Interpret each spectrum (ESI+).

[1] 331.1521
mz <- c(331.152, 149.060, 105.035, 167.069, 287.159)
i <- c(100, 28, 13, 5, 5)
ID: Best ion formula, uncertain: C17H24NaO5+. Confidence 0.52. RT = 5.7 min

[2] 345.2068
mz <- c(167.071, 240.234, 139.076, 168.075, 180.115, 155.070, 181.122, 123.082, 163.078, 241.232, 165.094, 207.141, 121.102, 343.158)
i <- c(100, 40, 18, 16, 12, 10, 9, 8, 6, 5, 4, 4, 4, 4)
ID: Peaks explained: 181.122 C11H17O2+, 139.076 C8H11O2+. Best ion formula, uncertain: C21H29O4+. Confidence 0.89. RT = 5.7 min

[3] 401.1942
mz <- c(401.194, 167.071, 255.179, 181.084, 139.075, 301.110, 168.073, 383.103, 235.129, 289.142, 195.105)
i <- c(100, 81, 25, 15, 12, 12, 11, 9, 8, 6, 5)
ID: Likely formula C21H30O6 ([M+Na]+, ion C21H30NaO6+). Another ion of the same compound would help confirm this. Confidence 0.75. RT = 5.7 min

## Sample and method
Source given for the study: food metagenome
Acquired on: maXis
Preparation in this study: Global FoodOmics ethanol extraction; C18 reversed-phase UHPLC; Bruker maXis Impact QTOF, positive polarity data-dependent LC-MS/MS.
Food type: Curry_plant
Extract: ethanol
Setting: food
Material: curry plant
Method: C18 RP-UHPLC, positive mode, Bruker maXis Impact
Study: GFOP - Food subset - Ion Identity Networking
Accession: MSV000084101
